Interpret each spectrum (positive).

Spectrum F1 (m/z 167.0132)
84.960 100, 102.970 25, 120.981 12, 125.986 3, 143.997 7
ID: Reads as inorganic or metal-containing ion. (p = 0.80). Elutes at 4.2 min.

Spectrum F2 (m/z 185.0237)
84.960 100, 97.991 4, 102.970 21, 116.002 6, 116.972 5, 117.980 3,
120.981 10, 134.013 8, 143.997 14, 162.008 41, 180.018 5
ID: Probably not a sample metabolite as such: calcium adduct ion, CaC5H9N2O3+. (p = 0.93). Elutes at 4.2 min.

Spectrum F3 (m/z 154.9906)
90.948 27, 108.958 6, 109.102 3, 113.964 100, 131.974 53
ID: Probably not a sample metabolite as such: iron adduct ion, FeC4H7N2O+. (p = 0.92). Elutes at 4.2 min.

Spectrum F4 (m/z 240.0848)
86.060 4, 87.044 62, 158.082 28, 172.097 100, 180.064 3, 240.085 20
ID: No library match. Ranked ion formulas (unconfirmed): C9H15NNaO5+ (score 0.17, explains 97%). Elutes at 4.2 min.

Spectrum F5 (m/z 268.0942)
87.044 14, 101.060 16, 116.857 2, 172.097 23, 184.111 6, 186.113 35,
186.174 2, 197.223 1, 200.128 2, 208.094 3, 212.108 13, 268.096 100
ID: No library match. Ranked ion formulas (unconfirmed): C9H19NO6P+ (score 0.24, explains 65%). Elutes at 4.2 min.

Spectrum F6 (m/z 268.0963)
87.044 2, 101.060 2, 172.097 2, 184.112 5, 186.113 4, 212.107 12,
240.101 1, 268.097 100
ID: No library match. Formula: undetermined. Losses from the precursor: CO to 240.101. Elutes at 4.2 min.

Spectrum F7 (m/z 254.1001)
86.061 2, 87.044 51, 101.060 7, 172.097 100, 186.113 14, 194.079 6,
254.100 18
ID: [M+Na]+ of C10H17NO5; best candidate, uncertain: 2-[acetyl(2-acetyloxyethyl)amino]ethyl acetate, CC(=O)OCCN(CCOC(C)=O)C(C)=O. Likely class: Carboxylic acids and derivatives. (p = 0.65). Elutes at 4.2 min.
Structure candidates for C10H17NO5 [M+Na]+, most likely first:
  0.65 2-[acetyl(2-acetyloxyethyl)amino]ethyl acetate, CC(=O)OCCN(CCOC(C)=O)C(C)=O
  0.35 not listed
Peaks:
  87.044 C4H7O2+
  101.060 C5H9O2+
  172.097 C8H14NO3+
  186.113 C9H16NO3+
  194.079 C8H13NNaO3+
  254.100 C10H17NNaO5+ precursor

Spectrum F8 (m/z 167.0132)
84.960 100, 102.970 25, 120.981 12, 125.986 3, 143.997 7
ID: Reads as inorganic or metal-containing ion. (p = 0.80). Elutes at 4.3 min.

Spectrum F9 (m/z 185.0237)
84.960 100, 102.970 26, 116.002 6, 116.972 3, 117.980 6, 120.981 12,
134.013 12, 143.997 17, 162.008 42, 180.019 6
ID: Probably not a sample metabolite as such: calcium adduct ion, CaC5H9N2O3+. (p = 0.93). Elutes at 4.3 min.

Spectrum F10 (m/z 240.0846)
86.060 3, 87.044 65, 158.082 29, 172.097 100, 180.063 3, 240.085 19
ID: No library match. Ranked ion formulas (unconfirmed): C9H15NNaO5+ (score 0.11, explains 96%). Elutes at 4.3 min.

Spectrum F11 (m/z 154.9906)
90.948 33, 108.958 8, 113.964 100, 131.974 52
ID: Reads as inorganic or metal-containing ion. (p = 0.80). Elutes at 4.3 min.

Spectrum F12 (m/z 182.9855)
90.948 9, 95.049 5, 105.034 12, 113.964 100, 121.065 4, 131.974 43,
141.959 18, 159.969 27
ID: Reads as inorganic or metal-containing ion. (p = 0.80). Elutes at 4.3 min.

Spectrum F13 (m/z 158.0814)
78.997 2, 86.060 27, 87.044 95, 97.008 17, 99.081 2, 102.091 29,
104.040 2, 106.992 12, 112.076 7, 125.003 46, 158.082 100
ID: Tentative composition C7H12NO3+. (p = 0.76). Elutes at 4.3 min.
Peaks:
  86.060 C4H8NO+
  87.044 C4H7O2+
  102.091 C5H12NO+
  112.076 C6H10NO+
  158.082 C7H12NO3+ precursor

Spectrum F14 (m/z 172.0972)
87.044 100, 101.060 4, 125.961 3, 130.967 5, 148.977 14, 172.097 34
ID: Tentative composition C8H14NO3+. This spectrum alone may not be enough to confirm it. (p = 0.80). Elutes at 4.3 min.
Peaks:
  87.044 C4H7O2+
  172.097 C8H14NO3+ precursor

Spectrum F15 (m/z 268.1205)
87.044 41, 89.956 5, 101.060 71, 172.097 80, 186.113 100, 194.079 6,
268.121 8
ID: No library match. Ranked ion formulas (unconfirmed): C10H22NO5S+ (score 0.18, explains 88%). Elutes at 4.4 min.

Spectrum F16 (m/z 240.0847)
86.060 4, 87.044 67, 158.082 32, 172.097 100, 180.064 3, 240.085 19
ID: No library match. Ranked ion formulas (unconfirmed): C9H15NNaO5+ (score 0.09, explains 97%). Elutes at 4.4 min.

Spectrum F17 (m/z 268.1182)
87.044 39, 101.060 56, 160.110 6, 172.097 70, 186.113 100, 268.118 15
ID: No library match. Ranked ion formulas (unconfirmed): C13H18NO5+ (score 0.84, explains 100%). If right, neutral C13H17NO5, [M+H]+. If C13H18NO5+: fragments: 186.113 C9H16NO3+, 172.097 C8H14NO3+, 101.060 C5H9O2+, 87.044 C4H7O2+. Elutes at 4.4 min.

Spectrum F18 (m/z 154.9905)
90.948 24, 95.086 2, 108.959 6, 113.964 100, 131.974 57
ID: Probably not a sample metabolite as such: iron adduct ion, FeC4H7N2O+. (p = 0.92). Elutes at 4.4 min.

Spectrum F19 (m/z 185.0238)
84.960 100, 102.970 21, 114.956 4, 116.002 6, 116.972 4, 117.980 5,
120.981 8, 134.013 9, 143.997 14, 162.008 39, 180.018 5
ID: Probably not a sample metabolite as such: calcium adduct ion, CaC5H9N2O3+. (p = 0.93). Elutes at 4.4 min.

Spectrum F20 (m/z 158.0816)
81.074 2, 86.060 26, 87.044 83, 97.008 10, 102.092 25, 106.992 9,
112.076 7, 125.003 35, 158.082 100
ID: Tentative composition C7H12NO3+. (p = 0.76). Elutes at 4.4 min.
Peaks:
  86.060 C4H8NO+
  87.044 C4H7O2+
  102.092 C5H12NO+
  112.076 C6H10NO+
  158.082 C7H12NO3+ precursor

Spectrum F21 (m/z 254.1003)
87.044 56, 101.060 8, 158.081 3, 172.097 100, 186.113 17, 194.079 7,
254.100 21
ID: [M+Na]+ of C10H17NO5; best candidate, uncertain: 2-[acetyl(2-acetyloxyethyl)amino]ethyl acetate, CC(=O)OCCN(CCOC(C)=O)C(C)=O. Likely class: Carboxylic acids and derivatives. (p = 0.65). Elutes at 4.4 min.
Structure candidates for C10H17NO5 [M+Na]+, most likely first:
  0.65 2-[acetyl(2-acetyloxyethyl)amino]ethyl acetate, CC(=O)OCCN(CCOC(C)=O)C(C)=O
  0.35 not listed
Peaks:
  87.044 C4H7O2+
  101.060 C5H9O2+
  172.097 C8H14NO3+
  186.113 C9H16NO3+
  194.079 C8H13NNaO3+
  254.100 C10H17NNaO5+ precursor

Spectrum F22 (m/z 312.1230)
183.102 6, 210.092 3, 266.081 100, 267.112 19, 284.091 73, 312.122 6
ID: Ion C18H18NO4+, likely [M+H]+ of C18H17NO4; structure open. (p = 0.90). Elutes at 4.4 min.
Structure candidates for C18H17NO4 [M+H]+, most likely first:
  0.12 CCOC(=O)c1cc2cc3c4c(c2oc1=O)C=CCN4CCC3 (in silico)
  0.11 CCOC(=O)c1cc2c(n(-c3ccccc3)c1=O)CCCC2=O
  0.05 CCOC(=O)c1cc2cc3c4c(c2oc1=O)CCCN4C=CC3 (in silico)
  0.04 CCOC(=O)c1coc2cc(C)c(-c3cc(C)c[nH]c3=O)cc12
  0.68 not listed
Peaks:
  266.081 C16H12NO3+
  284.091 C16H14NO4+
  312.122 C18H18NO4+ precursor

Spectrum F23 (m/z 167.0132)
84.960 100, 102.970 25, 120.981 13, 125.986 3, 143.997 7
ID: Reads as inorganic or metal-containing ion. (p = 0.80). Elutes at 4.4 min.

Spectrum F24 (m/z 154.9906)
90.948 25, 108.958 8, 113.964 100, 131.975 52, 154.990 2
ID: Probably not a sample metabolite as such: iron adduct ion, FeC4H7N2O+. (p = 0.92). Elutes at 4.5 min.

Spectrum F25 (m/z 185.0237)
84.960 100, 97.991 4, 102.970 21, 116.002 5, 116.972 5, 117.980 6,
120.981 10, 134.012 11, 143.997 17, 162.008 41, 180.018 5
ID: Probably not a sample metabolite as such: calcium adduct ion, CaC5H9N2O3+. (p = 0.93). Elutes at 4.5 min.

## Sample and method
MS platform: Q-Exactive
Preparation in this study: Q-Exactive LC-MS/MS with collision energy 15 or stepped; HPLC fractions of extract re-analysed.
Run type: pooled QC
Project: Methylobacter Natural Product Discovery
